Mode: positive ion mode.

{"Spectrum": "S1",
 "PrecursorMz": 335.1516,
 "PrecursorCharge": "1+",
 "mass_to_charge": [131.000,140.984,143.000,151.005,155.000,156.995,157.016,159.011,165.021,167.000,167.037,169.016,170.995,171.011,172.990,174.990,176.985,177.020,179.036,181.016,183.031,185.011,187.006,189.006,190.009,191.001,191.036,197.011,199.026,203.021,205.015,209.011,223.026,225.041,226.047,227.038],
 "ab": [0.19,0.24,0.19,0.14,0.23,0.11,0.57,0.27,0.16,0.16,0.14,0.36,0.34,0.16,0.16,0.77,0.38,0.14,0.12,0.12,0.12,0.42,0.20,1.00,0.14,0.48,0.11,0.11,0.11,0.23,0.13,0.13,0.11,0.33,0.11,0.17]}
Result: Reads as nickel adduct ion (NiC16H27N3O+). Confidence 0.84. Observed at 6.9 min.

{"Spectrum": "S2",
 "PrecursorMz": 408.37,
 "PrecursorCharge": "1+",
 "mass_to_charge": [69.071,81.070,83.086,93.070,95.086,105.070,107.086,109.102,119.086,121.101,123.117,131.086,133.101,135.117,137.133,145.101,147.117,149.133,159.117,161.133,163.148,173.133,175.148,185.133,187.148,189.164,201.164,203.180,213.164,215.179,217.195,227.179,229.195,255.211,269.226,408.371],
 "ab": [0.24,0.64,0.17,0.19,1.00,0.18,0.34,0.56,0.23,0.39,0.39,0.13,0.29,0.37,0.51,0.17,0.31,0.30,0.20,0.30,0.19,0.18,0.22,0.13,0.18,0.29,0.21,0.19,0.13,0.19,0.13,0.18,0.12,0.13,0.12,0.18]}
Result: The ion is C30H47+. The selected precursor is its M+1 isotope peak. Confidence 0.91. Observed at 6.9 min.

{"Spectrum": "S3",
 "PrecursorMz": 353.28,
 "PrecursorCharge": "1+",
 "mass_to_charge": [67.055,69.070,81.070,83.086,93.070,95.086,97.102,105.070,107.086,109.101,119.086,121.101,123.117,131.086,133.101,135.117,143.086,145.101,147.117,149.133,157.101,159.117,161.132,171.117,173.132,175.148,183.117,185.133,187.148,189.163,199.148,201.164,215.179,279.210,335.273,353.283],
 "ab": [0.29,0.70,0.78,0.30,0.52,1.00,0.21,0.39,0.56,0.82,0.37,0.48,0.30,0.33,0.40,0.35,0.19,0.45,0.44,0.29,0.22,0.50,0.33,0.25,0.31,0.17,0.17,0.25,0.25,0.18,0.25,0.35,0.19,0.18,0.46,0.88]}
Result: Low-mass fragments fit 159.117 C12H15+, 147.117 C11H15+, 145.101 C11H13+, 109.101 C8H13+, 107.086 C8H11+, 95.086 C7H11+, 93.070 C7H9+, 81.070 C6H9+. Observed at 7.0 min.

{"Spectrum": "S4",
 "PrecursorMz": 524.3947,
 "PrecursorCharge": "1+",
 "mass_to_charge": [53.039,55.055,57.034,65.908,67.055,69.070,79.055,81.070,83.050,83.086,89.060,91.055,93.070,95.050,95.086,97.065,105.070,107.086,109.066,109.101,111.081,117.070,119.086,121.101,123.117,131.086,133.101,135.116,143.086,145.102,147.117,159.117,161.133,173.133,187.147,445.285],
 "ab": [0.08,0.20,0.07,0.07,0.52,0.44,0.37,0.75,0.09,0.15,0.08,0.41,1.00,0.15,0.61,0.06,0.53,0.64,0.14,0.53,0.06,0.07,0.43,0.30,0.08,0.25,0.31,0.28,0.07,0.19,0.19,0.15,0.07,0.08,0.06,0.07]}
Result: Low-mass fragments fit 119.086 C9H11+, 109.101 C8H13+, 107.086 C8H11+, 105.070 C8H9+, 95.086 C7H11+, 93.070 C7H9+, 81.070 C6H9+, 67.055 C5H7+. Observed at 6.9 min.

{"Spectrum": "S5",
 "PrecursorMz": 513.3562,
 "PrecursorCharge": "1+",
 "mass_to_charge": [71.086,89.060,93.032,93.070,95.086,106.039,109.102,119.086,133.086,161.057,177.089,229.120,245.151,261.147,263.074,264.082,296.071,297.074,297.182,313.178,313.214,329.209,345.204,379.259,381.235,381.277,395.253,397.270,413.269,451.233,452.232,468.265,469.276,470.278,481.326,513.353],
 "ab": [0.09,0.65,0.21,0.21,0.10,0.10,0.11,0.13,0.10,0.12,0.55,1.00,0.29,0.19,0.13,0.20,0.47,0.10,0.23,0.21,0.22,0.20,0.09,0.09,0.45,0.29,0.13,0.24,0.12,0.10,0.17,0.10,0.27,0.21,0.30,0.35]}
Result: Low-mass fragments fit 119.086 C9H11+, 109.102 C8H13+, 95.086 C7H11+, 93.070 C7H9+, 89.060 C4H9O2+. Often a marker: 89.060 (polyethylene glycol unit); isomers are possible. Observed at 7.0 min.

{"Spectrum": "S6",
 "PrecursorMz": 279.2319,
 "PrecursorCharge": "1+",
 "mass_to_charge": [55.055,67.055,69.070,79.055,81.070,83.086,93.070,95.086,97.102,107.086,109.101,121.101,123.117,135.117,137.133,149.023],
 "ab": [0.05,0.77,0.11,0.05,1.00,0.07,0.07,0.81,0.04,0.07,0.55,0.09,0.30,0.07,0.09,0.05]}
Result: Low-mass fragments fit 137.133 C10H17+, 123.117 C9H15+, 109.101 C8H13+, 107.086 C8H11+, 95.086 C7H11+, 93.070 C7H9+, 83.086 C6H11+, 81.070 C6H9+. Observed at 6.9 min.

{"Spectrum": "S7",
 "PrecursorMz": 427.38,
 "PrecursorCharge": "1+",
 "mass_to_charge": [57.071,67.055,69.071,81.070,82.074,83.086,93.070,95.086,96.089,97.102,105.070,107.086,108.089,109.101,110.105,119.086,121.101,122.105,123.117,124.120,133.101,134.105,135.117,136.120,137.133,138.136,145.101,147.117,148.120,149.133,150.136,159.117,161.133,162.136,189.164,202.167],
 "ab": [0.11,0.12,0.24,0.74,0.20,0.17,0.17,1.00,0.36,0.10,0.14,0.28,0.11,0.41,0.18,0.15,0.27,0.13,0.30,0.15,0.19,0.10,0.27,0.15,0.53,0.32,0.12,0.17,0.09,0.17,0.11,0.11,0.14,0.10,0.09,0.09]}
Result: Low-mass fragments fit 149.133 C11H17+, 137.133 C10H17+, 123.117 C9H15+, 109.101 C8H13+, 107.086 C8H11+, 95.086 C7H11+, 93.070 C7H9+, 81.070 C6H9+. Observed at 6.9 min.

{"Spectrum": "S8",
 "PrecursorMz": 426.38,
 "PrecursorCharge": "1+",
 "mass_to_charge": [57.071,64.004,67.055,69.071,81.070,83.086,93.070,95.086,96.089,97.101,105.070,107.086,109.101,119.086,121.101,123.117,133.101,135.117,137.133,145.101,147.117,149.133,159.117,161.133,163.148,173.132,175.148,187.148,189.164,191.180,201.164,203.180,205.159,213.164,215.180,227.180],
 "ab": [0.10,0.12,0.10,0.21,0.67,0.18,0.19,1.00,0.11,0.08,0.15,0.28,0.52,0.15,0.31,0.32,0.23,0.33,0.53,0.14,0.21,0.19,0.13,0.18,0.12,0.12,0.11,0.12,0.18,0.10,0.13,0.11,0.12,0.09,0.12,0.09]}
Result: Low-mass fragments fit 149.133 C11H17+, 147.117 C11H15+, 137.133 C10H17+, 123.117 C9H15+, 109.101 C8H13+, 107.086 C8H11+, 95.086 C7H11+, 81.070 C6H9+. Observed at 7.0 min.

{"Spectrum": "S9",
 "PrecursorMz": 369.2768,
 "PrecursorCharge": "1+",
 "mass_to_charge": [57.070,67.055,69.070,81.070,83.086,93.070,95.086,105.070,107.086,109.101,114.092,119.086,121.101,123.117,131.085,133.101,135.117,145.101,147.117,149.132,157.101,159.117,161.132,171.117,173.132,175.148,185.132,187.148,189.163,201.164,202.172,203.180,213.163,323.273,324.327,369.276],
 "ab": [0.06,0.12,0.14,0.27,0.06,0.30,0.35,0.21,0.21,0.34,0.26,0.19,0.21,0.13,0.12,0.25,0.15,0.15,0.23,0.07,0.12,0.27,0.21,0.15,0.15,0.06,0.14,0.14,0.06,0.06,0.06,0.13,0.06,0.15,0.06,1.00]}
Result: Low-mass fragments fit 161.132 C12H17+, 159.117 C12H15+, 147.117 C11H15+, 114.092 C6H12NO+, 109.101 C8H13+, 95.086 C7H11+, 93.070 C7H9+, 81.070 C6H9+. Observed at 6.8 min.

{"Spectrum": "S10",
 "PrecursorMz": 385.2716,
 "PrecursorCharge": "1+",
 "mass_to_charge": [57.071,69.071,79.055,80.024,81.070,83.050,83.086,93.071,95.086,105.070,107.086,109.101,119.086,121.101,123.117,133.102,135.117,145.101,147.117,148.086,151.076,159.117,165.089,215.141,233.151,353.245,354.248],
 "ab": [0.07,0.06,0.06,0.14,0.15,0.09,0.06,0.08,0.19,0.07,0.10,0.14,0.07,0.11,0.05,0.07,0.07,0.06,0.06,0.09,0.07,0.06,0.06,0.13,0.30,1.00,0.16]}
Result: Low-mass fragments fit 151.076 C9H11O2+, 147.117 C11H15+, 119.086 C9H11+, 109.101 C8H13+, 107.086 C8H11+, 105.070 C8H9+, 95.086 C7H11+, 81.070 C6H9+. Observed at 6.8 min.

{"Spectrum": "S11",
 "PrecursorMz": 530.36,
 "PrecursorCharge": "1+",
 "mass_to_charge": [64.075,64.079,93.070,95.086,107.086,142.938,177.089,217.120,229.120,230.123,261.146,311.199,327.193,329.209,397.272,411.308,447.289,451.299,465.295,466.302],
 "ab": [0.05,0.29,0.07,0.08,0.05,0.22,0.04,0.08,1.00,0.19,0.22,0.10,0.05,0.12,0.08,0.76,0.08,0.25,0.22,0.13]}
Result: Low-mass fragments fit 95.086 C7H11+, 93.070 C7H9+. Observed at 6.8 min.

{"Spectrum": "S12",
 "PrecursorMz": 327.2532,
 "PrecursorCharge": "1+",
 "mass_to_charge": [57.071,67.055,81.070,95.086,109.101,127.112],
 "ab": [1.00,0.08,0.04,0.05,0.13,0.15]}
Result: Low-mass fragments fit 127.112 C8H15O+, 109.101 C8H13+. Observed at 6.9 min.

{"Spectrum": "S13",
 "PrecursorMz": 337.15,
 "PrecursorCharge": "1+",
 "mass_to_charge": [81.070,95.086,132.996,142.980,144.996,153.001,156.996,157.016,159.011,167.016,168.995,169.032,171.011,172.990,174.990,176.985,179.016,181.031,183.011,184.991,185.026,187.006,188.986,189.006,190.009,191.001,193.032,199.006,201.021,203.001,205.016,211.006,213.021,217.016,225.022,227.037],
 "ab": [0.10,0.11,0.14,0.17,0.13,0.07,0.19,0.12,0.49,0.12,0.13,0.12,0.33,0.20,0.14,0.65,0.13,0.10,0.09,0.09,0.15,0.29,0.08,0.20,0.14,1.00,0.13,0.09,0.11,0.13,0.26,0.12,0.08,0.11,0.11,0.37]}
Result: Low-mass fragments fit 95.086 C7H11+, 81.070 C6H9+. Observed at 6.9 min.

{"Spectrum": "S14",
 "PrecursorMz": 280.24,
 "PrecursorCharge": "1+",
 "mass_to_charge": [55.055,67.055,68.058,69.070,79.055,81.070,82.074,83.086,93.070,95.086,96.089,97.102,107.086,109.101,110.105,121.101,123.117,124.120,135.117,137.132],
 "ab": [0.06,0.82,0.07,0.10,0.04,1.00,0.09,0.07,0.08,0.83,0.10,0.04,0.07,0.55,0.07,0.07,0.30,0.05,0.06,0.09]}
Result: Low-mass fragments fit 137.132 C10H17+, 123.117 C9H15+, 109.101 C8H13+, 107.086 C8H11+, 95.086 C7H11+, 93.070 C7H9+, 83.086 C6H11+, 81.070 C6H9+. Observed at 6.9 min.

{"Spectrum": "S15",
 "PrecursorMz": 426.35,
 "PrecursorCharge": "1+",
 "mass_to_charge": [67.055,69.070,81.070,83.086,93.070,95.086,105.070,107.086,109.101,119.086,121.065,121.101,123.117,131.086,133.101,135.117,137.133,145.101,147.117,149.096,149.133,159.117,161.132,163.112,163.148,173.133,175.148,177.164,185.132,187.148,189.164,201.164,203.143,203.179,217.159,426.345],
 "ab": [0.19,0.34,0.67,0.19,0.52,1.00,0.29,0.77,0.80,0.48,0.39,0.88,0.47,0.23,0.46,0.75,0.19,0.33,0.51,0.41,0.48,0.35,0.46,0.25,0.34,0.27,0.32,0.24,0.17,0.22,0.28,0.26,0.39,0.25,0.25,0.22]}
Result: Low-mass fragments fit 149.133 C11H17+, 147.117 C11H15+, 119.086 C9H11+, 109.101 C8H13+, 107.086 C8H11+, 95.086 C7H11+, 93.070 C7H9+, 81.070 C6H9+. Observed at 6.9 min.

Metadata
Organism or sample type: Euphorbiaceae
MS platform: Q-Exactive Plus
Preparation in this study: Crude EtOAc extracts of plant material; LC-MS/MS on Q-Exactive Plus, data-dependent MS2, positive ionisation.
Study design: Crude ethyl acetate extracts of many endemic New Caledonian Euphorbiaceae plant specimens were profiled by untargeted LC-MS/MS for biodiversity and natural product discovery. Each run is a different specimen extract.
Method: Q-Exactive Plus, ddMS2, positive mode
Extract: ethyl acetate
Material: plant crude extract
Setting: New Caledonia
Study: New Caledonian Euphorbiaceae part2
